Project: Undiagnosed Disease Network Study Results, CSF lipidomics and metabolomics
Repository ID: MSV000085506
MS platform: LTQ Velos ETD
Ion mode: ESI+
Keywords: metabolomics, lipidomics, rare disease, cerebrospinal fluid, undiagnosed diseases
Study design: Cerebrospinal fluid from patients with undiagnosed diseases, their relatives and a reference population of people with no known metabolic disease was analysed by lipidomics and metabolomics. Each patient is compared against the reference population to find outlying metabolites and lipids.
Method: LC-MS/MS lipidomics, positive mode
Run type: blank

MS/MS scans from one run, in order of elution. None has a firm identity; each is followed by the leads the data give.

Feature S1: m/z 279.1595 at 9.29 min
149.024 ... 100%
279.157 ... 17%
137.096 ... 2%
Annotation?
Tentatively Dibutyl phthalate, CCCCOC(=O)c1ccccc1C(=O)OCCCC or a related isomer (C16H22O4, [M+H]+). Class: Benzene and substituted derivatives. (p = 0.51).
Ranked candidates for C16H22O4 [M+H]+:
- 51% Dibutyl phthalate, CCCCOC(=O)c1ccccc1C(=O)OCCCC
- 7% Diisobutyl phthalate, CC(C)COC(=O)c1ccccc1C(=O)OCC(C)C
- 5% MEHP, CCCCC(CC)COC(=O)c1ccccc1C(=O)O
- 37% other

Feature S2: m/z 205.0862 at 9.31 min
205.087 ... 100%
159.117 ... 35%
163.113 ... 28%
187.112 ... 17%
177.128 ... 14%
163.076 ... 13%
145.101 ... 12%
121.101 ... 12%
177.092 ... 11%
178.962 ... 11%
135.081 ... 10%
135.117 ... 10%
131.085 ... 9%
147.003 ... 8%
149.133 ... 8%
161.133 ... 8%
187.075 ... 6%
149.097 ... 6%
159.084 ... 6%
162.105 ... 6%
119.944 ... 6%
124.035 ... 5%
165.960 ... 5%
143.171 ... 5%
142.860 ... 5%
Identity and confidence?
Ion formula probably C12H13O3+. A better scan would help confirm this.

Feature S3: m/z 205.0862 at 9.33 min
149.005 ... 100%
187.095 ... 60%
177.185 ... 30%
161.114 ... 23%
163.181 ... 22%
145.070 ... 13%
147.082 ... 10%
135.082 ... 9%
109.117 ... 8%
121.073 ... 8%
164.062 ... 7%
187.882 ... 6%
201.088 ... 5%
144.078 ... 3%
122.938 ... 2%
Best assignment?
Ion formula probably C12H13O3+. A better scan would help confirm this. Much of the strong signal is not assigned to this ion.

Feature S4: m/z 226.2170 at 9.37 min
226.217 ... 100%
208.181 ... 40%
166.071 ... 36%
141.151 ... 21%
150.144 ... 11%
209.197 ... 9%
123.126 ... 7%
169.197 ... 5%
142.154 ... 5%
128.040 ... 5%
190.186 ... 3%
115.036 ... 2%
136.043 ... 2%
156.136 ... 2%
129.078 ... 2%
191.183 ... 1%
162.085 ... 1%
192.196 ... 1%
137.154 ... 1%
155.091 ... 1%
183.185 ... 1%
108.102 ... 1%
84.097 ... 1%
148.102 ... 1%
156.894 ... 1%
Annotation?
Ion formula probably C14H28NO+.

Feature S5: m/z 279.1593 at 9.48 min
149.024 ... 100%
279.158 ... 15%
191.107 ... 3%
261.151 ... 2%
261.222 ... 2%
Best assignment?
Tentatively Dibutyl phthalate, CCCCOC(=O)c1ccccc1C(=O)OCCCC or a related isomer (C16H22O4, [M+H]+). (p = 0.52).
Ranked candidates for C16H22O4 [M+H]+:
- 52% Dibutyl phthalate, CCCCOC(=O)c1ccccc1C(=O)OCCCC
- 7% Diisobutyl phthalate, CC(C)COC(=O)c1ccccc1C(=O)OCC(C)C
- 5% MEHP, CCCCC(CC)COC(=O)c1ccccc1C(=O)O
- 36% other

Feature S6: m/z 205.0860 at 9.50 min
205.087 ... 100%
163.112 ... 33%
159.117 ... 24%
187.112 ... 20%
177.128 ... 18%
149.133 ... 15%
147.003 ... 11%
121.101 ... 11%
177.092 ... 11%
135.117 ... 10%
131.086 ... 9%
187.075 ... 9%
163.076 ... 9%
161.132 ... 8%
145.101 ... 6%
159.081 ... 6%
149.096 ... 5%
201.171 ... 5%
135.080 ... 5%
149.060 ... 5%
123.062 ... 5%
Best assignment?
Composition C12H13O3+; not identified further. A better scan would help confirm this.

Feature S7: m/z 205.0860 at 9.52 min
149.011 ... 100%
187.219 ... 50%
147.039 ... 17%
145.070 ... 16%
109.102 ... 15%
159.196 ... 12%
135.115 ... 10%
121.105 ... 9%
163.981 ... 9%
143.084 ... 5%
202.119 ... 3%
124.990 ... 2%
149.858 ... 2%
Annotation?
Ion formula probably C12H13O3+. A better scan would help confirm this. Much of the strong signal is not assigned to this ion.

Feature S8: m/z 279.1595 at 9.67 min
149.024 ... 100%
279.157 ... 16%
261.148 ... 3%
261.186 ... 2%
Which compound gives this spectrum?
Ion C16H23O4+, likely [M+H]+ of C16H22O4; structure open. Class: Benzene and substituted derivatives. (p = 0.77).
Ranked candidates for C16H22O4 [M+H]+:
- 30% Dibutyl phthalate, CCCCOC(=O)c1ccccc1C(=O)OCCCC
- 17% MEHP, CCCCC(CC)COC(=O)c1ccccc1C(=O)O
- 13% Diisobutyl phthalate, CC(C)COC(=O)c1ccccc1C(=O)OCC(C)C
- 6% Octyl hydrogen phthalate, CCCCCCCCOC(=O)c1ccccc1C(=O)O
- 34% other

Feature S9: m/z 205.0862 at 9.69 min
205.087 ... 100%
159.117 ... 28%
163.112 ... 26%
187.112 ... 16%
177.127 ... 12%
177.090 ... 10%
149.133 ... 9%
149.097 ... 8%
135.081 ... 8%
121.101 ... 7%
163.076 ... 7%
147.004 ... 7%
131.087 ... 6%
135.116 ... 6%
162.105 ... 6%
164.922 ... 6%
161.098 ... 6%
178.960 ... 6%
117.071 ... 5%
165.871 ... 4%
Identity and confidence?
Ion formula probably C12H13O3+. A better scan would help confirm this.

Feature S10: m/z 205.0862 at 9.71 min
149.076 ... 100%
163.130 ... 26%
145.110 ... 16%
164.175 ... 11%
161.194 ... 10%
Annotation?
Ion formula probably C12H13O3+. A better scan would help confirm this. Much of the strong signal is not assigned to this ion.

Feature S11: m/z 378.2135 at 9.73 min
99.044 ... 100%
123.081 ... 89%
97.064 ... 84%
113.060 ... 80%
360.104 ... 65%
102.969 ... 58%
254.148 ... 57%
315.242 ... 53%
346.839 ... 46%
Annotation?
Ion formula probably C17H32NO8+. The call may need more than this one scan. (p = 0.64).
Ranked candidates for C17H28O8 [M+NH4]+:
- 20% C(OCC(COCC1CO1)(COCC1CO1)COCC1CO1)C1CO1
- 3% CCC(=O)OCC(COC(=O)CC)(COC(=O)CC)COC(=O)CC
- 77% other

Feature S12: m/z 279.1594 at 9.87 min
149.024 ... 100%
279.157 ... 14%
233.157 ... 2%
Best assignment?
Ion C16H23O4+, likely [M+H]+ of C16H22O4; structure open. (p = 0.77).
Ranked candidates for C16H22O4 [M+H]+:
- 30% Dibutyl phthalate, CCCCOC(=O)c1ccccc1C(=O)OCCCC
- 17% MEHP, CCCCC(CC)COC(=O)c1ccccc1C(=O)O
- 13% Diisobutyl phthalate, CC(C)COC(=O)c1ccccc1C(=O)OCC(C)C
- 6% Octyl hydrogen phthalate, CCCCCCCCOC(=O)c1ccccc1C(=O)O
- 34% other

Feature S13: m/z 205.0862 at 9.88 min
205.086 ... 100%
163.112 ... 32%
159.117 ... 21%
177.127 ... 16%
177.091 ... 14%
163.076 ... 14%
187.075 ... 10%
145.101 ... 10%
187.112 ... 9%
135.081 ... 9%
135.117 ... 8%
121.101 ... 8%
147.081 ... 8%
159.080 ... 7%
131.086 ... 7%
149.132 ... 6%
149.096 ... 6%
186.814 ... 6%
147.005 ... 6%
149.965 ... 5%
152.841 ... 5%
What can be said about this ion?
Ion formula probably C12H13O3+. A better scan would help confirm this.

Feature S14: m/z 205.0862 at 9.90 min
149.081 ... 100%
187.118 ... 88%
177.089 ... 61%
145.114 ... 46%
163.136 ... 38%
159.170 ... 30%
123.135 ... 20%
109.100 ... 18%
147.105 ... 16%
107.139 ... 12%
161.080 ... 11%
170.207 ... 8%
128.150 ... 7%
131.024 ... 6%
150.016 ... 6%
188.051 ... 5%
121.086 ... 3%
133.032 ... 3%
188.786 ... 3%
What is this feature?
Ion formula probably C12H13O3+. A better scan would help confirm this. Much of the strong signal is not assigned to this ion.

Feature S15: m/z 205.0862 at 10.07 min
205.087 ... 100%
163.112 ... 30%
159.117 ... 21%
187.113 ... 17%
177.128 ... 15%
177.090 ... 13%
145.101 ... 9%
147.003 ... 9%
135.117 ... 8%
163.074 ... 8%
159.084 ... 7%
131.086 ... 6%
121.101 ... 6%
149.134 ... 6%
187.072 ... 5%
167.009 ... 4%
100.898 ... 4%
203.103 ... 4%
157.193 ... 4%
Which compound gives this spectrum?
Ion formula probably C12H13O3+. A better scan would help confirm this.

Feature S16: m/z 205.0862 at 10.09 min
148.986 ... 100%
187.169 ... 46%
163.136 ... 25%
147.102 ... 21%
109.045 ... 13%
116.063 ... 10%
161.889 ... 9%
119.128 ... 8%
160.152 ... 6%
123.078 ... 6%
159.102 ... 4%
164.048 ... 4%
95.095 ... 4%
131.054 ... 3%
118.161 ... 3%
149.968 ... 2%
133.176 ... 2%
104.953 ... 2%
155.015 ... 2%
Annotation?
Ion formula probably C12H13O3+. A better scan would help confirm this. Much of the strong signal is not assigned to this ion.
